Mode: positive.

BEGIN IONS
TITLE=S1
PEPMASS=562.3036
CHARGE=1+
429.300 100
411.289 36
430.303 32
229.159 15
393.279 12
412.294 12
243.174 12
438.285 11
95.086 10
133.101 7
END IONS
C27H48NO9S+; most likely C27H44O9S as [M+NH4]+. No structure assigned. Eluted at 218 s.

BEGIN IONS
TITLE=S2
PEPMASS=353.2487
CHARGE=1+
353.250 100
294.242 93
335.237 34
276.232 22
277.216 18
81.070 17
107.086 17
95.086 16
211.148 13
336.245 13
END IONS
Losses from the precursor: H2O to 335.237. By mass alone: 107.086 C8H11+, 95.086 C7H11+, 81.070 C6H9+. Eluted at 219 s.

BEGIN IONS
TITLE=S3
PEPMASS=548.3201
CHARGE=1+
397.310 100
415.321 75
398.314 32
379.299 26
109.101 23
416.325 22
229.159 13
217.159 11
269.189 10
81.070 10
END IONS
Candidate ion formulas, none certain: C28H47NNaO8+ (100% of fragment height). By mass alone: 109.101 C8H13+, 81.070 C6H9+. Eluted at 219 s.

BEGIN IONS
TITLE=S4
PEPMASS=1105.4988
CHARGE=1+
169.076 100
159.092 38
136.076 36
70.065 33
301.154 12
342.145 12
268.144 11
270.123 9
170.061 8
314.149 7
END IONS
By mass alone: 159.092 C10H11N2+, 70.065 C4H8N+. Eluted at 219 s.

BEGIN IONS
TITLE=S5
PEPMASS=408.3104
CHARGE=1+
355.263 100 C24H35O2+ (2 H2O + NH3 lost)
356.266 30
373.274 27 C24H37O3+ (H2O + NH3 lost)
213.164 9 C16H21+
374.277 8
159.117 7 C12H15+
337.252 6 C24H33O+ (H9NO3 lost)
227.179 5
145.101 5 C11H13+
199.148 5 C15H19+
END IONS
Tentatively 7alpha-hydroxy-3-oxo-5beta-cholan-24-oate, CC(CCC(=O)O)C1CCC2C3C(O)CC4CC(=O)CCC4(C)C3CCC12C or a related isomer (C24H38O4, [M+NH4]+). Class: Steroids and steroid derivatives. Eluted at 221 s.
Structure candidates for C24H38O4 [M+NH4]+, most likely first: Apocholic acid, CC(CCC(=O)O)C1CCC2=C3CCC4CC(O)CCC4(C)C3CC(O)C21C 0.30 | 7alpha-hydroxy-3-oxo-5beta-cholan-24-oate, CC(CCC(=O)O)C1CCC2C3C(O)CC4CC(=O)CCC4(C)C3CCC12C 0.12 | other 0.58

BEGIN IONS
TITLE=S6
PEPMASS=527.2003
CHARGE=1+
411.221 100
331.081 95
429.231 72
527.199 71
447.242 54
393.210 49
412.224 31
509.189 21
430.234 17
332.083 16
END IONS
Losses from the precursor: H2O to 509.189. Eluted at 222 s.

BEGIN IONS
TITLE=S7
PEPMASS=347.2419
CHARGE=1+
293.210 100 C18H29O3+ (3 H2O lost)
275.200 73 C18H27O2+ (H8O4 lost)
81.070 25 C6H9+
294.214 22
95.085 21 C7H11+
121.101 21 C9H13+
276.203 17
109.101 15 C8H13+
133.101 14 C10H13+
257.190 13 C18H25O+ (H10O5 lost)
END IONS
C18H35O6+; most likely C18H34O6 as [M+H]+. No structure assigned. Eluted at 222 s.
Structure candidates for C18H34O6 [M+H]+, most likely first: Phloionic acid, O=C(O)CCCCCCCC(O)C(O)CCCCCCCC(=O)O 0.30 | other 0.70

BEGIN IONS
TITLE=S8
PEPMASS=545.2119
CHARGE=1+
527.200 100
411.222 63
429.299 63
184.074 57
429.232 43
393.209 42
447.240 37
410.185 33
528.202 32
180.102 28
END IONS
Losses from the precursor: H2O to 527.200. Eluted at 222 s.

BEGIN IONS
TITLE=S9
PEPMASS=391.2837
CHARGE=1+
355.263 100 C24H35O2+ (2 H2O lost)
356.267 29
337.252 21 C24H33O+ (3 H2O lost)
309.257 18 C23H33+ (CH6O4 lost)
373.274 16 C24H37O3+ (H2O lost)
107.085 14 C8H11+
149.023 13 C8H5O3+
135.117 13 C10H15+
147.117 13 C11H15+
213.164 13 C16H21+
END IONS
Likely 12-Ketolithocholic acid, CC(CCC(=O)O)C1CCC2C3CCC4CC(O)CCC4(C)C3CC(=O)C12C or a close isomer (C24H38O4, [M+H]+). Class: Steroids and steroid derivatives. Eluted at 223 s.
Structure candidates for C24H38O4 [M+H]+, most likely first: 12-Ketolithocholic acid, CC(CCC(=O)O)C1CCC2C3CCC4CC(O)CCC4(C)C3CC(=O)C12C 0.29 | CC(CCC(=O)O)C1CCC2C3CCC4CCCCC4(C)C3C(=O)C(O)C12C 0.07 | 3beta-Hydroxy-11-oxo-5beta-cholan-24-oic Acid, CC(CCC(=O)O)C1CCC2C3CCC4CC(O)CCC4(C)C3C(=O)CC12C 0.04 | 3a,7k-chenodeoxy-cholic-acid, CC(CCC(=O)O)C1CCC2C3C(=O)CC4CC(O)CCC4(C)C3CCC12C 0.04 | 7beta-Hydroxy-12-oxo-5beta-cholan-24-oic Acid, CC(CCC(=O)O)C1CCC2C3C(O)CC4CCCCC4(C)C3CC(=O)C12C 0.04 | other 0.52

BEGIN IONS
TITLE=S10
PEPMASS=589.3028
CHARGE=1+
464.218 100 C26H30N3O5+
465.224 67 C26H31N3O5+•
346.191 42 C22H24N3O+
348.207 37 C22H26N3O+
589.302 29 C33H41N4O6+ (precursor)
406.212 26 C24H28N3O3+
466.231 21
333.182 18 C18H25N2O4+
392.197 16 C23H26N3O3+
421.236 15 C27H33O4+
END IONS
C33H41N4O6+; most likely C33H40N4O6 as [M+H]+. No structure assigned. Eluted at 224 s.
Structure candidates for C33H40N4O6 [M+H]+, most likely first: CC=C1C(=CC2=NC(=Cc3[nH]c(CC4NC(=O)C(CC)=C4C)c(C)c3CCC(=O)O)C(CCC(=O)O)=C2C)NC(=O)C1C (in silico) 0.10 | other 0.90

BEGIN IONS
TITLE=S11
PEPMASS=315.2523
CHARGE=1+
279.232 100 C18H31O2+ (2 H2O lost)
85.029 99 C4H5O2+
95.086 77 C7H11+
81.070 67 C6H9+
109.101 53 C8H13+
261.221 37 C18H29O+ (3 H2O lost)
67.055 35 C5H7+
123.117 29 C9H15+
121.101 28 C9H13+
135.117 28 C10H15+
END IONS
C18H35O4+; most likely C18H34O4 as [M+H]+. No structure assigned. Eluted at 226 s.

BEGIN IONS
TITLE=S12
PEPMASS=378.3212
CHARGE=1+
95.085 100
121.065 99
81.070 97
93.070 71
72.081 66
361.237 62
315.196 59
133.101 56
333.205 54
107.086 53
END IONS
Candidate ion formulas, none certain: C20H44NO5+ (80% of fragment height). If C20H44NO5+: main product ions: 133.101 C10H13+, 121.065 C8H9O+, 107.086 C8H11+, 95.085 C7H11+, 93.070 C7H9+, 81.070 C6H9+. Eluted at 226 s.

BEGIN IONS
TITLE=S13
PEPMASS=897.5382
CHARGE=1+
373.274 100 C24H37O3+
355.263 82 C24H35O2+
374.277 24
356.267 20
463.183 11
261.185 7 C17H25O2+
247.169 7 C16H23O2+
337.251 6
213.164 5 C16H21+
159.117 5 C12H15+
END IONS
Tentative composition C48H78N2NaO12+. This ion alone may not settle the call. Eluted at 227 s.

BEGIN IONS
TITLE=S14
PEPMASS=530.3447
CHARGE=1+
530.349 100 C31H48NO6+ (precursor)
415.322 7 C27H43O3+
482.328 6 C30H44NO4+ (CH4O2 lost)
95.086 5 C7H11+
107.086 5 C8H11+
145.101 5 C11H13+
105.070 4 C8H9+
177.055 4 C10H9O3+
81.070 4 C6H9+
333.086 4
END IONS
Tentative composition C31H48NO6+. A better scan would help confirm this. Eluted at 227 s.

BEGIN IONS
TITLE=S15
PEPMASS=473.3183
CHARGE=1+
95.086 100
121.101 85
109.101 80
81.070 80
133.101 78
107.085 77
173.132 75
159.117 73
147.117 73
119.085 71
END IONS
By mass alone: 173.132 C13H17+, 159.117 C12H15+, 147.117 C11H15+, 133.101 C10H13+, 121.101 C9H13+, 119.085 C9H11+, 109.101 C8H13+, 107.085 C8H11+, 95.086 C7H11+, 81.070 C6H9+. Eluted at 228 s.

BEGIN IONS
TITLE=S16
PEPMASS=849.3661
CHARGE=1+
177.055 100 C10H9O3+
147.044 63 C9H7O2+
351.087 34
439.186 28 C24H27N2O6+
325.107 25
145.028 16 C9H5O2+
235.144 16 C13H19N2O2+
72.081 14 C4H10N+
308.067 13 C16H10N3O4+
265.154 13 C14H21N2O3+
END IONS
Tentative composition C47H53N4O11+. Eluted at 228 s.

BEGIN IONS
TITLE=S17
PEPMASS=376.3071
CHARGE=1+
357.270 100
193.086 30
81.070 24 C6H9+
95.086 24 C7H11+
119.086 21 C9H11+
121.101 20 C9H13+
107.085 19 C8H11+
109.101 16 C8H13+
159.117 15 C12H15+
105.070 15 C8H9+
END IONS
Tentative composition C20H42NO5+. A better scan would help confirm this. Eluted at 229 s.

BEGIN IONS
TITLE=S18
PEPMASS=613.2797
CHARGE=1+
462.268 100 C22H40NO9+
337.253 45
463.271 33
126.022 32 C2H8NO3S+
480.278 25
319.241 21
227.143 15 C16H19O+
338.257 14
209.133 13
498.291 12 C23H48NO6S2+
END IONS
Tentatively 3-Sulfocholyltaurine, CC(CCC(=O)NCCS(=O)(=O)O)C1CCC2C3C(O)CC4CC(OS(=O)(=O)O)CCC4(C)C3CC(O)C12C or a related isomer (C26H45NO10S2, [M+NH4]+). Class: Steroids and steroid derivatives. Eluted at 229 s.
Structure candidates for C26H45NO10S2 [M+NH4]+, most likely first: 3-Sulfocholyltaurine, CC(CCC(=O)NCCS(=O)(=O)O)C1CCC2C3C(O)CC4CC(OS(=O)(=O)O)CCC4(C)C3CC(O)C12C 0.28 | CC(CCC(=O)NCCS(=O)(=O)O)C1CCC2C3C(OS(=O)(=O)O)CC4CC(O)CCC4(C)C3CC(O)C12C 0.14 | CC(CCC(=O)NCCS(=O)(=O)O)C1CCC2C3C(O)CC4CC(O)CCC4(C)C3CC(OS(=O)(=O)O)C12C (in silico) 0.03 | other 0.55

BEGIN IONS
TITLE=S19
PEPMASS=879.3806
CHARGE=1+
177.055 100 C10H9O3+
145.029 20 C9H5O2+
351.087 17
439.187 15 C24H27N2O6+
265.155 14 C14H21N2O3+
325.107 12
291.133 9 C15H19N2O4+
178.058 9
72.081 8 C4H10N+
307.096 6 C19H15O4+
END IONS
C48H55N4O12+; most likely C48H54N4O12 as [M+H]+. No structure assigned. Eluted at 230 s.

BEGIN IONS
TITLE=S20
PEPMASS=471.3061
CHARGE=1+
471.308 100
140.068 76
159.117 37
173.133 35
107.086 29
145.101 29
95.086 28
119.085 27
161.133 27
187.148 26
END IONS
By mass alone: 173.133 C13H17+, 161.133 C12H17+, 159.117 C12H15+, 145.101 C11H13+, 119.085 C9H11+, 107.086 C8H11+, 95.086 C7H11+. Eluted at 230 s.

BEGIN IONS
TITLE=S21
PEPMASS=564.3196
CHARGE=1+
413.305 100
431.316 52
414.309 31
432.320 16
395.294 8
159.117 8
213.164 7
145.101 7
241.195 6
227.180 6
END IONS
C27H50NO9S+; most likely C27H46O9S as [M+NH4]+. No structure assigned. Eluted at 230 s.

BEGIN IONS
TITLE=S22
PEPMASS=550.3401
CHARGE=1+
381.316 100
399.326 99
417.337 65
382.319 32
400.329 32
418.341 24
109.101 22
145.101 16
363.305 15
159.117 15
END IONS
C27H52NO8S+; most likely C27H48O8S as [M+NH4]+. No structure assigned. Eluted at 231 s.

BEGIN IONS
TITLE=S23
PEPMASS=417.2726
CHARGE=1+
417.273 100 C22H38N2NaO4+ (precursor)
399.326 12
230.121 9
381.315 8
81.070 7 C6H9+
145.101 6 C11H13+
167.071 6 C9H11O3+
109.101 6 C8H13+
159.117 6 C12H15+
95.086 5 C7H11+
END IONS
C22H38N2NaO4+; most likely C22H38N2O4 as [M+Na]+. No structure assigned. This ion alone may not settle the call. Eluted at 232 s.

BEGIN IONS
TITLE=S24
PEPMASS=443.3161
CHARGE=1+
180.102 100
425.304 70 C28H41O3+ (H2O lost)
95.086 54 C7H11+
107.086 54 C8H11+
173.132 47 C13H17+
81.070 45 C6H9+
161.133 44 C12H17+
121.101 41 C9H13+
147.117 39 C11H15+
159.117 37 C12H15+
END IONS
The ion is C28H43O4+. Eluted at 235 s.

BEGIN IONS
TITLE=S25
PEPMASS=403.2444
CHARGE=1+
144.102 100 C7H14NO2+
72.081 41 C4H10N+
172.097 22 C8H14NO3+
186.149 14 C10H20NO2+
145.105 7
118.086 6 C5H12NO2+
357.238 5 C18H33N2O5+ (CH2O2 lost)
232.155 5 C11H22NO4+
END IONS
Tentative composition C19H35N2O7+. Eluted at 235 s.

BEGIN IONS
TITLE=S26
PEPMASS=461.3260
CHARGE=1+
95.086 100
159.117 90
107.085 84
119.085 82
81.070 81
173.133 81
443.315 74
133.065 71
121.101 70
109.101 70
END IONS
Losses from the precursor: H2O to 443.315. By mass alone: 173.133 C13H17+, 159.117 C12H15+, 121.101 C9H13+, 119.085 C9H11+, 109.101 C8H13+, 107.085 C8H11+, 95.086 C7H11+, 81.070 C6H9+. Eluted at 237 s.

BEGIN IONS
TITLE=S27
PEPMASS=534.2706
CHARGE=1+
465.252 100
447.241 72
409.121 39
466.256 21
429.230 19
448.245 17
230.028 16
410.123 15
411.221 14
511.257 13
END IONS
No annotation. Eluted at 237 s.

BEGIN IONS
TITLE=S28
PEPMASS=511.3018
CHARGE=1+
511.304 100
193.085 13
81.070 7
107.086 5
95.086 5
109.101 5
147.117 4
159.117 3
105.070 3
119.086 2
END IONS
Candidate ion formulas, none certain: C26H43N2O8+ (100% of fragment height). By mass alone: 159.117 C12H15+, 147.117 C11H15+, 119.086 C9H11+, 109.101 C8H13+, 107.086 C8H11+, 105.070 C8H9+, 95.086 C7H11+, 81.070 C6H9+. Eluted at 238 s.

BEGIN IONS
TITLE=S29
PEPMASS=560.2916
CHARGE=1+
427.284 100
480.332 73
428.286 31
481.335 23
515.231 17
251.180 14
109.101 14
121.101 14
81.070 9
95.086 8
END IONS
Tentative composition C24H42N5O10+. This spectrum alone may not be enough to confirm it. Eluted at 239 s.

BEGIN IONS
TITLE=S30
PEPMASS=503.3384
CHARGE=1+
175.148 100 C13H19+
173.133 86 C13H17+
159.117 86 C12H15+
95.086 81 C7H11+
145.101 78 C11H13+
119.086 72 C9H11+
187.148 67 C14H19+
147.117 66 C11H15+
133.101 66 C10H13+
121.101 61 C9H13+
END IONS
Tentatively ilexgeninA, CC1CCC2(C(=O)O)CCC3(C)C(=CCC4C5(C)CCC(O)C(C)(C(=O)O)C5CCC43C)C2C1(C)O or a related isomer (C30H46O6, [M+H]+). Eluted at 239 s.

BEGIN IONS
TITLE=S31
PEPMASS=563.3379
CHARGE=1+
413.304 100
563.340 59 C27H51N2O8S+ (precursor)
431.316 50
126.022 44 C2H8NO3S+
85.028 39 C4H5O2+
438.321 24 C25H44NO5+
81.070 19 C6H9+
60.081 19 C3H10N+
121.101 16 C9H13+
95.086 16 C7H11+
END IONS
C27H51N2O8S+; most likely C27H50N2O8S as [M+H]+. No structure assigned. A better scan would help confirm this. Eluted at 240 s.
Structure candidates for C27H50N2O8S [M+H]+, most likely first: C[N+](C)(C)CC(CC(=O)[O-])OC(=O)CCCCCCCC=CCCCCCCCC(=O)NCCS(=O)(=O)O (in silico) 0.15 | other 0.85

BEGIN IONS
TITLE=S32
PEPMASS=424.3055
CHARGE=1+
353.248 100 C24H33O2+ (H9NO3 lost)
335.237 46 C24H31O+ (H11NO4 lost)
371.258 43 C24H35O3+ (2 H2O + NH3 lost)
354.251 30
271.169 26
389.269 25 C24H37O4+ (H2O + NH3 lost)
245.153 18
317.226 17
253.159 15
235.148 15
END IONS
[M+NH4]+ of C24H38O5; best candidate, uncertain: 7-Ketodeoxycholic acid, CC(CCC(=O)O)C1CCC2C3C(=O)CC4CC(O)CCC4(C)C3CC(O)C12C. Eluted at 240 s.
Structure candidates for C24H38O5 [M+NH4]+, most likely first: 7-Ketodeoxycholic acid, CC(CCC(=O)O)C1CCC2C3C(=O)CC4CC(O)CCC4(C)C3CC(O)C12C 0.66 | other 0.34

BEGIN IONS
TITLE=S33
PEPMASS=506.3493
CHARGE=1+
191.143 100 C13H19O+
175.148 95 C13H19+
173.133 88 C13H17+
193.159 78 C13H21O+
161.132 65 C12H17+
159.117 59 C12H15+
119.086 58 C9H11+
187.148 58 C14H19+
407.294 55 C28H39O2+ (CH9NO4 lost)
133.101 52 C10H13+
END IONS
C29H48NO6+; most likely C29H44O6 as [M+NH4]+. No structure assigned. A better scan would help confirm this. Eluted at 241 s.

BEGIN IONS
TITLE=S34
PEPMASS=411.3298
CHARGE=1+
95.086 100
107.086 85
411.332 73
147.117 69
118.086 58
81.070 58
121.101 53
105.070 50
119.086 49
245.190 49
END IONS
By mass alone: 147.117 C11H15+, 121.101 C9H13+, 119.086 C9H11+, 118.086 C5H12NO2+, 107.086 C8H11+, 105.070 C8H9+, 95.086 C7H11+, 81.070 C6H9+. Eluted at 244 s.

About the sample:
Organism: Mus musculus
Mass spectrometer: Q Exactive
Study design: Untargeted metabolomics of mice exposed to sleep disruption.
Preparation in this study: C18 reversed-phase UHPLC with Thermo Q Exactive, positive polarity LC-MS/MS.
Treatment: sleep disruption (group not specified)
Strain: C57BL/6N
Method: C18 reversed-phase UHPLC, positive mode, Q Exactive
Project: ONR MouseStudy
Keywords: Sleep disruption
